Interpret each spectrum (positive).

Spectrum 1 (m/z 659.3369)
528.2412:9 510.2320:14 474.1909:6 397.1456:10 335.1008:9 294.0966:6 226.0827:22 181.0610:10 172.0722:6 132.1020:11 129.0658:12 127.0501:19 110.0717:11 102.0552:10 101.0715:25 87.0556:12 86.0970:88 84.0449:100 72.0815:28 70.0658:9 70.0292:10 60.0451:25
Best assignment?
Ion formula probably C27H47N8O11+. Confidence 0.56. Eluted at 3.2 min.
Possible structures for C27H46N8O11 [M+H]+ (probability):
CC(C)C(NC(=O)C(CCC(N)=O)NC(=O)CNC(=O)C(NC(=O)C(CCC(N)=O)NC(=O)C(N)CCC(=O)O)C(C)C)C(=O)O, p=0.06
CCC(C)C(NC(=O)CNC(=O)C(CCC(=O)O)NC(=O)C(C)NC(=O)CNC(=O)C(CC(N)=O)NC(=O)C(N)C(C)C)C(=O)O, p=0.05
CC(C)CC(NC(=O)C(CC(C)C)NC(=O)C(CC(=O)O)NC(=O)C(CC(N)=O)NC(=O)C(N)CCC(N)=O)C(=O)NCC(=O)O (in silico), p=0.04
CCC(C)C(NC(=O)C(CCC(N)=O)NC(=O)CN)C(=O)NC(CC(=O)O)C(=O)NC(CCC(N)=O)C(=O)NC(C(=O)O)C(C)C, p=0.03
something else, p=0.82
Fragment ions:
528.2412: C21H34N7O9+
510.2320: C21H32N7O8+
226.0827: C9H12N3O4+
181.0610: C8H9N2O3+
172.0722: C6H10N3O3+
132.1020: C6H14NO2+
129.0658: C5H9N2O2+
127.0501: C5H7N2O2+
110.0717: C5H8N3+
102.0552: C4H8NO2+
101.0715: C4H9N2O+
87.0556: C3H7N2O+
86.0970: C5H12N+
84.0449: C4H6NO+
72.0815: C4H10N+
70.0658: C4H8N+
70.0292: C3H4NO+
60.0451: C2H6NO+

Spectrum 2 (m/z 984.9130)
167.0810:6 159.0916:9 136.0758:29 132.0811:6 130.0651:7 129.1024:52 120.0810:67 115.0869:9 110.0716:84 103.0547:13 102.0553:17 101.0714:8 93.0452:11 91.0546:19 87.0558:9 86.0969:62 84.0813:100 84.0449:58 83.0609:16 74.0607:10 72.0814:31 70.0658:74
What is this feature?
Fragments with one fitting formula: 159.0916 C10H11N2+, 132.0811 C9H10N+, 130.0651 C9H8N+, 120.0810 C8H10N+, 115.0869 C5H11N2O+, 110.0716 C5H8N3+, 103.0547 C8H7+, 102.0553 C4H8NO2+, 101.0714 C4H9N2O+, 93.0452 C5H5N2+, 91.0546 C7H7+, 87.0558 C3H7N2O+, 86.0969 C5H12N+, 84.0813 C5H10N+, 84.0449 C4H6NO+, 83.0609 C4H7N2+, 74.0607 C3H8NO+, 72.0814 C4H10N+, 70.0658 C4H8N+. Often a marker: 120.0810 (phenylalanine immonium), 110.0716 (histidine immonium), 91.0546 (benzyl or tropylium); isomers are possible. No confident formula. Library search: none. Eluted at 4.6 min.

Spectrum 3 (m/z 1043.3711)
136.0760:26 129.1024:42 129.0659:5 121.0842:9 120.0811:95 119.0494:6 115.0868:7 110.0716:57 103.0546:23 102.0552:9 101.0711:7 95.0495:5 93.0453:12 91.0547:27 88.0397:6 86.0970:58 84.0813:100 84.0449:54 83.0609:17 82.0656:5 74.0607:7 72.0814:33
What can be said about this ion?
Fragments with one fitting formula: 120.0811 C8H10N+, 115.0868 C5H11N2O+, 110.0716 C5H8N3+, 103.0546 C8H7+, 102.0552 C4H8NO2+, 101.0711 C4H9N2O+, 93.0453 C5H5N2+, 91.0547 C7H7+, 88.0397 C3H6NO2+, 86.0970 C5H12N+, 84.0813 C5H10N+, 84.0449 C4H6NO+, 83.0609 C4H7N2+, 82.0656 C5H8N+, 74.0607 C3H8NO+, 72.0814 C4H10N+. Often a marker: 120.0811 (phenylalanine immonium), 110.0716 (histidine immonium), 91.0547 (benzyl or tropylium); isomers are possible. No confident formula. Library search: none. Eluted at 4.6 min.

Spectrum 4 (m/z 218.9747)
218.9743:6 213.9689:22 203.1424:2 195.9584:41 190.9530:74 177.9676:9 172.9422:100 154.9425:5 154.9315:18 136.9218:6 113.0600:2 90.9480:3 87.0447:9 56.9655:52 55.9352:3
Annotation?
Likely inorganic or metal-containing ion. Confidence 0.80. Eluted at 4.8 min.

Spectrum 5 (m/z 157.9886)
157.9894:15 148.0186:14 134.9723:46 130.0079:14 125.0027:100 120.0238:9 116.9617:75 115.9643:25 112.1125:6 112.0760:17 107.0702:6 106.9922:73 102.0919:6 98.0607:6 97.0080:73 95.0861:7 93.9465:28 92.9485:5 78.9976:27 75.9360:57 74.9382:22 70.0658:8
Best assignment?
Likely calcium adduct ion: CaC5H5NONa+. Confidence 0.66. Eluted at 5.0 min.

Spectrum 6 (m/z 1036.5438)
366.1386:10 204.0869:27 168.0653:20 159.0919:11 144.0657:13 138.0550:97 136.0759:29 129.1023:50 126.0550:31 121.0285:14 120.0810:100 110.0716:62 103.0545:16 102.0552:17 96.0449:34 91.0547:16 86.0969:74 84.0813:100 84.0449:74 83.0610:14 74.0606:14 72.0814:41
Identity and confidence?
Fragments with one fitting formula: 159.0919 C10H11N2+, 144.0657 C6H10NO3+, 120.0810 C8H10N+, 110.0716 C5H8N3+, 103.0545 C8H7+, 102.0552 C4H8NO2+, 96.0449 C5H6NO+, 91.0547 C7H7+, 86.0969 C5H12N+, 84.0813 C5H10N+, 84.0449 C4H6NO+, 83.0610 C4H7N2+, 74.0606 C3H8NO+, 72.0814 C4H10N+. Often a marker: 120.0810 (phenylalanine immonium), 110.0716 (histidine immonium), 91.0547 (benzyl or tropylium); isomers are possible. No confident formula. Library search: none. Eluted at 5.2 min.

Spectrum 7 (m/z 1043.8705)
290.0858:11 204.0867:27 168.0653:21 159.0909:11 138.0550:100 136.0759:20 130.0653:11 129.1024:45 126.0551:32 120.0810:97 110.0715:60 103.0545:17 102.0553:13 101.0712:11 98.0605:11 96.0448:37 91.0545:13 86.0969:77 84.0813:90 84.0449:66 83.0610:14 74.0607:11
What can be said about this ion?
Fragments with one fitting formula: 130.0653 C9H8N+, 120.0810 C8H10N+, 110.0715 C5H8N3+, 103.0545 C8H7+, 102.0553 C4H8NO2+, 101.0712 C4H9N2O+, 98.0605 C5H8NO+, 96.0448 C5H6NO+, 91.0545 C7H7+, 86.0969 C5H12N+, 84.0813 C5H10N+, 84.0449 C4H6NO+, 83.0610 C4H7N2+, 74.0607 C3H8NO+. Often a marker: 120.0810 (phenylalanine immonium), 110.0715 (histidine immonium), 86.0969 (leucine or isoleucine immonium); isomers are possible. No confident formula. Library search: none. Eluted at 5.2 min.

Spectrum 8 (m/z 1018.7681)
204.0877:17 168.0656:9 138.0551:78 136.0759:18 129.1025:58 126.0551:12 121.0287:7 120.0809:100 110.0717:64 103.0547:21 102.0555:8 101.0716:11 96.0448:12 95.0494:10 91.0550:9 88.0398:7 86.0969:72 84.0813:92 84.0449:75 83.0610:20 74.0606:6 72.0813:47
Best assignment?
Fragments with one fitting formula: 120.0809 C8H10N+, 103.0547 C8H7+, 102.0555 C4H8NO2+, 101.0716 C4H9N2O+, 96.0448 C5H6NO+, 95.0494 C6H7O+, 91.0550 C7H7+, 88.0398 C3H6NO2+, 86.0969 C5H12N+, 84.0813 C5H10N+, 84.0449 C4H6NO+, 83.0610 C4H7N2+, 74.0606 C3H8NO+, 72.0813 C4H10N+. Often a marker: 120.0809 (phenylalanine immonium), 86.0969 (leucine or isoleucine immonium), 84.0813 (lysine or pipecolate immonium); isomers are possible. No confident formula. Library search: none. Eluted at 5.4 min.

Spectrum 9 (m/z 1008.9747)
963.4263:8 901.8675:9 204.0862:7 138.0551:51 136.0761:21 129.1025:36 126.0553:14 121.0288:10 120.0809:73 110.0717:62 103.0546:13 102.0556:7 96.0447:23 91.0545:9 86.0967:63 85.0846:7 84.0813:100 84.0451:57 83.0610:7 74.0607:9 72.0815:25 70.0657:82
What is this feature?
Fragments with one fitting formula: 136.0761 C8H10NO+, 126.0553 C6H8NO2+, 120.0809 C8H10N+, 103.0546 C8H7+, 102.0556 C4H8NO2+, 96.0447 C5H6NO+, 91.0545 C7H7+, 86.0967 C5H12N+, 84.0813 C5H10N+, 84.0451 C4H6NO+, 83.0610 C4H7N2+, 74.0607 C3H8NO+, 72.0815 C4H10N+, 70.0657 C4H8N+. Often a marker: 136.0761 (tyrosine immonium), 120.0809 (phenylalanine immonium), 86.0967 (leucine or isoleucine immonium); isomers are possible. No confident formula. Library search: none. Eluted at 5.6 min.

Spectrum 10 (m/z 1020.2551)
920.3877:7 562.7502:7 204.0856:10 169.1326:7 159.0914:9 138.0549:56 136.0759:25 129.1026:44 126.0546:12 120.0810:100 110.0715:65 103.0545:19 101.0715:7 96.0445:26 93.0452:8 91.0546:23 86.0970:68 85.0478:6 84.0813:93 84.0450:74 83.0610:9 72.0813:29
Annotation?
Fragments with one fitting formula: 159.0914 C10H11N2+, 129.1026 C6H13N2O+, 120.0810 C8H10N+, 110.0715 C5H8N3+, 103.0545 C8H7+, 101.0715 C4H9N2O+, 93.0452 C5H5N2+, 91.0546 C7H7+, 86.0970 C5H12N+, 84.0813 C5H10N+, 84.0450 C4H6NO+, 83.0610 C4H7N2+, 72.0813 C4H10N+. Often a marker: 120.0810 (phenylalanine immonium), 110.0715 (histidine immonium), 91.0546 (benzyl or tropylium); isomers are possible. No confident formula. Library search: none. Eluted at 5.6 min.

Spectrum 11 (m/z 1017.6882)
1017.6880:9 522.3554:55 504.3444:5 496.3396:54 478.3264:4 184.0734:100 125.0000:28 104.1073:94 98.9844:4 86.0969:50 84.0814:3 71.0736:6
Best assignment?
Fragments with one fitting formula: 104.1073 C5H14NO+, 86.0969 C5H12N+. Often a marker: 104.1073 (choline); isomers are possible. No confident formula. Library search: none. Eluted at 6.8 min.

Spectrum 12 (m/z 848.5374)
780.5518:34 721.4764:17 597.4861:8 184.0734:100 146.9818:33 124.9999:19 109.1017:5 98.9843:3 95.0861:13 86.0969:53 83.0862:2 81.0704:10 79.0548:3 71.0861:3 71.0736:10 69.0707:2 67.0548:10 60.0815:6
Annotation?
Fragments with one fitting formula: 95.0861 C7H11+, 86.0969 C5H12N+, 81.0704 C6H9+, 67.0548 C5H7+, 60.0815 C3H10N+. No confident formula. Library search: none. Eluted at 8.4 min.

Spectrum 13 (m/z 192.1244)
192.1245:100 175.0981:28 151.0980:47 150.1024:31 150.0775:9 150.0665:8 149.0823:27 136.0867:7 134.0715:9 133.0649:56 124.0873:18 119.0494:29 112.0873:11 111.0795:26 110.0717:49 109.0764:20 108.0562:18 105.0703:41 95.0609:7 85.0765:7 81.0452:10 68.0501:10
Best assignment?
Composition C9H14N5+; not identified further. Confidence 1.00. Eluted at 9.5 min.
Fragment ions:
192.1245: C9H14N5+ (precursor)
175.0981: C9H11N4+
151.0980: C7H11N4+
150.1024: C8H12N3+
150.0775: C6H8N5+
149.0823: C7H9N4+
136.0867: C7H10N3+
134.0715: C7H8N3+
124.0873: C6H10N3+
112.0873: C5H10N3+
110.0717: C5H8N3+
109.0764: C6H9N2+
108.0562: C5H6N3+
95.0609: C5H7N2+
85.0765: C4H9N2+
81.0452: C4H5N2+
68.0501: C4H6N+

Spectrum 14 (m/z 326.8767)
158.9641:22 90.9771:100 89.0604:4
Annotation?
Likely inorganic or metal-containing ion. Confidence 0.80. Eluted at 10.3 min.

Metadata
Instrument: Q Exactive
Sample: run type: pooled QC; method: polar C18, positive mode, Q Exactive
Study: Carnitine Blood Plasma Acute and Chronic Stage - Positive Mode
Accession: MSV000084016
